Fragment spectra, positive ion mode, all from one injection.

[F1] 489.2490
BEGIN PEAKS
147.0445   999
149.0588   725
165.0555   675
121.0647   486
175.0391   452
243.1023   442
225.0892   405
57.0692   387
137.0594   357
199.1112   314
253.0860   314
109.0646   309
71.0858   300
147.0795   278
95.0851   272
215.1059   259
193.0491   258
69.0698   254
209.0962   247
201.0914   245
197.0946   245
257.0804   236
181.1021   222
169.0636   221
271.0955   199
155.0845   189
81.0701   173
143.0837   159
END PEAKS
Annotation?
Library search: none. No formula scored well. Small ions: 121.0647 C8H9O+, 109.0646 C7H9O+, 95.0851 C7H11+, 81.0701 C6H9+, 71.0858 C5H11+, 69.0698 C5H9+, 57.0692 C4H9+. Elutes at 712 s.

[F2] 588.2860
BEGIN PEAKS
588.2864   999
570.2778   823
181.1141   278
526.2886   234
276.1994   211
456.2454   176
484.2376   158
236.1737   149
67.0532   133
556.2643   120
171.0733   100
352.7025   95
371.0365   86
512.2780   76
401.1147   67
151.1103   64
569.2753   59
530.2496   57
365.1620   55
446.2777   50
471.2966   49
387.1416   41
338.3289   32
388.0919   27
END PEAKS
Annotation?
Composition C30H44NaO10+; not identified further. What was isolated is the M+1 isotope of that ion. Elutes at 713 s.

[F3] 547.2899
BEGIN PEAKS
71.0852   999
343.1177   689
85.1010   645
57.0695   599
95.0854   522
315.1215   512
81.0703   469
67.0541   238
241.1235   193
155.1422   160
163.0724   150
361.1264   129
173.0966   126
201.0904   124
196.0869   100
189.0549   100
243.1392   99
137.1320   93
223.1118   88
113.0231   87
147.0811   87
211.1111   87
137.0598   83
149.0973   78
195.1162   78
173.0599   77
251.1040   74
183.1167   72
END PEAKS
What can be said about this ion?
Best ion formula, uncertain: C30H43O9+. Elutes at 713 s.
Fragment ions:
57.0695 C4H9+
67.0541 C5H7+
71.0852 C5H11+
81.0703 C6H9+
85.1010 C6H13+
95.0854 C7H11+
113.0231 C5H5O3+
137.0598 C8H9O2+
137.1320 C10H17+
147.0811 C10H11O+
155.1422 C10H19O+
173.0599 C11H9O2+
173.0966 C12H13O+
183.1167 C14H15+
189.0549 C11H9O3+
195.1162 C15H15+
201.0904 C13H13O2+
211.1111 C15H15O+
223.1118 C16H15O+
315.1215 C18H19O5+
343.1177 C19H19O6+
361.1264 C19H21O7+

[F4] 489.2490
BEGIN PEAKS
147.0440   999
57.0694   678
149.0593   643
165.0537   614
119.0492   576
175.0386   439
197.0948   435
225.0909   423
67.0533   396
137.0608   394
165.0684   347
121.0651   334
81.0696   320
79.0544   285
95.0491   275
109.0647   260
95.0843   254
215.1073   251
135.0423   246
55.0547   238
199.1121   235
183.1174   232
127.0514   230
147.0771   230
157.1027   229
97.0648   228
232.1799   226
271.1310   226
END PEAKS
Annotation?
Best ion formula, uncertain: C27H37O8+. Elutes at 713 s.
Fragment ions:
55.0547 C4H7+
57.0694 C4H9+
67.0533 C5H7+
79.0544 C6H7+
81.0696 C6H9+
95.0491 C6H7O+
97.0648 C6H9O+
109.0647 C7H9O+
119.0492 C8H7O+
121.0651 C8H9O+
147.0440 C9H7O2+
149.0593 C9H9O2+
165.0537 C9H9O3+
175.0386 C10H7O3+
183.1174 C14H15+
199.1121 C14H15O+
215.1073 C14H15O2+
225.0909 C15H13O2+

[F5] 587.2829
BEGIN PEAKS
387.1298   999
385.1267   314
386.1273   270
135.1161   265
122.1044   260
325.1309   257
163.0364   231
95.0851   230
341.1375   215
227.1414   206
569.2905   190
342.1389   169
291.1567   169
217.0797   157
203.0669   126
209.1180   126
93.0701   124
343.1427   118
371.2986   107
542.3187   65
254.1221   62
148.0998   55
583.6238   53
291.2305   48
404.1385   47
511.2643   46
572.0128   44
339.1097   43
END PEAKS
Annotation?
Best ion formula, uncertain: C30H44NaO10+. Elutes at 714 s.

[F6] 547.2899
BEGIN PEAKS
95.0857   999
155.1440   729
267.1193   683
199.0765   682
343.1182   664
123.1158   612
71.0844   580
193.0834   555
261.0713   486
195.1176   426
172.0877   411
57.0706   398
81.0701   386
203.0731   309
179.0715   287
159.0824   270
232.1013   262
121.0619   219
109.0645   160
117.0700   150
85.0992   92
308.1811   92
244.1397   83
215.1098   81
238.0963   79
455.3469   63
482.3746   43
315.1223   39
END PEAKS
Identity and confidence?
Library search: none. No formula scored well. Small ions: 117.0700 C9H9+, 109.0645 C7H9O+, 95.0857 C7H11+, 81.0701 C6H9+. Elutes at 715 s.

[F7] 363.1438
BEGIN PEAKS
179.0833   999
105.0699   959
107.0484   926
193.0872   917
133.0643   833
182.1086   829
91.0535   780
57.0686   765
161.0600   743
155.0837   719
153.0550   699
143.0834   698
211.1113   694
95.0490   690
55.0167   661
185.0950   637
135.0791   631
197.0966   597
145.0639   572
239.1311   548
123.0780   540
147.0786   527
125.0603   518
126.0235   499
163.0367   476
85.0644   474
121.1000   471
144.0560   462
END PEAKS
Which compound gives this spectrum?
Ion C19H23O7+, likely [M+H]+ of C19H22O7; structure open. Elutes at 718 s.
Chance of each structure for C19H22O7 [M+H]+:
CC(CO)C1OC(=O)C=C2C3(C)CC4OC4C4(C)C(=O)OC(C34)C3OC213, p=0.14
other, p=0.86
Fragment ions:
85.0644 C5H9O+
91.0535 C7H7+
95.0490 C6H7O+
105.0699 C8H9+
107.0484 C7H7O+
121.1000 C9H13+
125.0603 C7H9O2+
133.0643 C9H9O+
144.0560 C10H8O+•
145.0639 C10H9O+
153.0550 C8H9O3+
161.0600 C10H9O2+
182.1086 C14H14+•
185.0950 C13H13O+
197.0966 C14H13O+
211.1113 C15H15O+

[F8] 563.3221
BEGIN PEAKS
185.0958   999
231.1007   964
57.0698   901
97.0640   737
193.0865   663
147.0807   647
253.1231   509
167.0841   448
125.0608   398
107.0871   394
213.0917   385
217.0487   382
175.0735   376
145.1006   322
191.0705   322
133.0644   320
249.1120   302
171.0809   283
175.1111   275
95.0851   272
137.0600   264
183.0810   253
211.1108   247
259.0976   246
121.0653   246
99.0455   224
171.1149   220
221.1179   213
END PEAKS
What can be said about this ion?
Best ion formula, uncertain: C31H47O9+. Elutes at 725 s.
Fragment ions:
57.0698 C4H9+
95.0851 C7H11+
97.0640 C6H9O+
121.0653 C8H9O+
133.0644 C9H9O+
137.0600 C8H9O2+
145.1006 C11H13+
147.0807 C10H11O+
171.0809 C12H11O+
175.1111 C12H15O+
183.0810 C13H11O+
185.0958 C13H13O+
191.0705 C11H11O3+
193.0865 C11H13O3+
211.1108 C15H15O+
213.0917 C14H13O2+
217.0487 C12H9O4+
221.1179 C13H17O3+
231.1007 C14H15O3+
249.1120 C14H17O4+

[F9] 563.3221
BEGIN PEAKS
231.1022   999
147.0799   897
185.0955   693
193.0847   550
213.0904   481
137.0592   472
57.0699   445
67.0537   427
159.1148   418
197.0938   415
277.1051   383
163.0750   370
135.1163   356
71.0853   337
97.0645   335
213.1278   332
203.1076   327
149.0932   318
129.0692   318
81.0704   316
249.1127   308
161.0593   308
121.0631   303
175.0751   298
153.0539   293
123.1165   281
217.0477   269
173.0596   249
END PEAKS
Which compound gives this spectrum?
Best ion formula, uncertain: C31H47O9+. Elutes at 726 s.
Fragment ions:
57.0699 C4H9+
67.0537 C5H7+
71.0853 C5H11+
81.0704 C6H9+
97.0645 C6H9O+
123.1165 C9H15+
129.0692 C10H9+
135.1163 C10H15+
137.0592 C8H9O2+
147.0799 C10H11O+
153.0539 C8H9O3+
161.0593 C10H9O2+
163.0750 C10H11O2+
173.0596 C11H9O2+
175.0751 C11H11O2+
185.0955 C13H13O+
213.0904 C14H13O2+
213.1278 C15H17O+
231.1022 C14H15O3+
249.1127 C14H17O4+

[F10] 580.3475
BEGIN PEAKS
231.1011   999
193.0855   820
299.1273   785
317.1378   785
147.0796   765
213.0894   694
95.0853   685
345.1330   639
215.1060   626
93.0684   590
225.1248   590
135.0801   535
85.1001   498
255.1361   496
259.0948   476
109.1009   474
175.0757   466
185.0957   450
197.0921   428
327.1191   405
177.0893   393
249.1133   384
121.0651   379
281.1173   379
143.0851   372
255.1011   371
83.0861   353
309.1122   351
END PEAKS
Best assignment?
Best ion formula, uncertain: C31H50NO9+. Elutes at 736 s.
Fragment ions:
83.0861 C6H11+
85.1001 C6H13+
95.0853 C7H11+
109.1009 C8H13+
121.0651 C8H9O+
135.0801 C9H11O+
143.0851 C11H11+
147.0796 C10H11O+
175.0757 C11H11O2+
185.0957 C13H13O+
193.0855 C11H13O3+
215.1060 C14H15O2+
231.1011 C14H15O3+
255.1011 C16H15O3+
281.1173 C18H17O3+
299.1273 C18H19O4+
309.1122 C19H17O4+
317.1378 C18H21O5+

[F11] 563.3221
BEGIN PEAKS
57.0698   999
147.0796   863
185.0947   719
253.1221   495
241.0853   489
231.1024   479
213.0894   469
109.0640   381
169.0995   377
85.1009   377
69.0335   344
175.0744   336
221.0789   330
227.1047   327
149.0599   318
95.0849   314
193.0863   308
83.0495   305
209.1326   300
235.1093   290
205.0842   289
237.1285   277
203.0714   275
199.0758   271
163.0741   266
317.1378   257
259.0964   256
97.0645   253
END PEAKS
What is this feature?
Best ion formula, uncertain: C31H47O9+. Elutes at 738 s.
Fragment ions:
57.0698 C4H9+
69.0335 C4H5O+
83.0495 C5H7O+
85.1009 C6H13+
95.0849 C7H11+
97.0645 C6H9O+
109.0640 C7H9O+
147.0796 C10H11O+
149.0599 C9H9O2+
175.0744 C11H11O2+
193.0863 C11H13O3+
199.0758 C13H11O2+
209.1326 C16H17+
241.0853 C15H13O3+
253.1221 C17H17O2+
259.0964 C15H15O4+
317.1378 C18H21O5+

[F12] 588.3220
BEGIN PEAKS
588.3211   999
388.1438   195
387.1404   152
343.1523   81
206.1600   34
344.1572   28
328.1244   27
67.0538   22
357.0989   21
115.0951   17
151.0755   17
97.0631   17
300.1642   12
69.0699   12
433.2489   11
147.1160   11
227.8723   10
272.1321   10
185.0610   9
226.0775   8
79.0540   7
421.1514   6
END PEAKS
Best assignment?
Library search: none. No formula scored well. Small ions: 151.0755 C9H11O2+, 69.0699 C5H9+, 67.0538 C5H7+. Elutes at 738 s.

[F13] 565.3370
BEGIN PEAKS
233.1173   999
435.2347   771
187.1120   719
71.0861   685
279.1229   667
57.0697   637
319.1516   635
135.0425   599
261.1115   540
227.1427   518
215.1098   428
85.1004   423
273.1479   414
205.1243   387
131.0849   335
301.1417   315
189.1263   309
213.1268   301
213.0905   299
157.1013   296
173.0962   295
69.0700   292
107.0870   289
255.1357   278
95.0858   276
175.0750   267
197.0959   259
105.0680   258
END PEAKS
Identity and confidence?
Best ion formula, uncertain: C31H49O9+. Elutes at 749 s.
Fragment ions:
57.0697 C4H9+
69.0700 C5H9+
71.0861 C5H11+
85.1004 C6H13+
95.0858 C7H11+
131.0849 C10H11+
157.1013 C12H13+
173.0962 C12H13O+
175.0750 C11H11O2+
187.1120 C13H15O+
189.1263 C13H17O+
197.0959 C14H13O+
213.0905 C14H13O2+
213.1268 C15H17O+
227.1427 C16H19O+
233.1173 C14H17O3+
261.1115 C15H17O4+
273.1479 C17H21O3+
279.1229 C15H19O5+

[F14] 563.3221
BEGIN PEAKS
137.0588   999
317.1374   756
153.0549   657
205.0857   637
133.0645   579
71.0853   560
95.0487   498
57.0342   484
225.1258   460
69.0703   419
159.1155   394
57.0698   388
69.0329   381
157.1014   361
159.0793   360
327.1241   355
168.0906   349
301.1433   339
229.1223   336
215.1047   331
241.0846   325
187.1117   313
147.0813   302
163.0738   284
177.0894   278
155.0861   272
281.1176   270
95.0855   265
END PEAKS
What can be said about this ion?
Best ion formula, uncertain: C31H47O9+. Elutes at 749 s.
Fragment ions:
57.0342 C3H5O+
57.0698 C4H9+
69.0329 C4H5O+
69.0703 C5H9+
71.0853 C5H11+
95.0487 C6H7O+
95.0855 C7H11+
133.0645 C9H9O+
137.0588 C8H9O2+
153.0549 C8H9O3+
155.0861 C12H11+
157.1014 C12H13+
159.0793 C11H11O+
187.1117 C13H15O+
205.0857 C12H13O3+
229.1223 C15H17O2+
281.1176 C18H17O3+
301.1433 C18H21O4+
317.1374 C18H21O5+

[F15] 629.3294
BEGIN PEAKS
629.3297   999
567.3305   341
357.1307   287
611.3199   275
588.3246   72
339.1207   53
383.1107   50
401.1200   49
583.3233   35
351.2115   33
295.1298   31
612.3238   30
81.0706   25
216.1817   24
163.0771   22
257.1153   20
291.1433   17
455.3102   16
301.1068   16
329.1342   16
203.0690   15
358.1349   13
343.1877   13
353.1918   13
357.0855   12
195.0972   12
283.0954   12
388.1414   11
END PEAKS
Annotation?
Ion C33H50NaO10+, likely [M+Na]+ of C33H50O10; structure open. Elutes at 750 s.
Fragment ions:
81.0706 C6H9+
203.0690 C12H11O3+
257.1153 C14H18NaO3+
291.1433 C13H23O7+
295.1298 C17H20NaO3+
301.1068 C17H17O5+
329.1342 C17H22NaO5+
339.1207 C18H20NaO5+
357.1307 C18H22NaO6+
383.1107 C19H20NaO7+
401.1200 C19H22NaO8+
567.3305 C32H48NaO7+ (loss of CH2O3)
583.3233 C32H48NaO8+ (loss of CH2O2)
588.3246 C31H49NaO9+•
611.3199 C33H48NaO9+ (loss of H2O)
629.3297 C33H50NaO10+ (precursor)

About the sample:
Organism or sample type: Austrobuxus carunculatus
Preparation in this study: Fruit extracted with ethyl acetate; Agilent 6540 Q-TOF LC-MS/MS, DDA, positive ionisation.
Method: Agilent 6540 Q-TOF, DDA, positive mode
Material: fruit
Extract: ethyl acetate
Data set: Austrobuxus carunculatus submission
Accession: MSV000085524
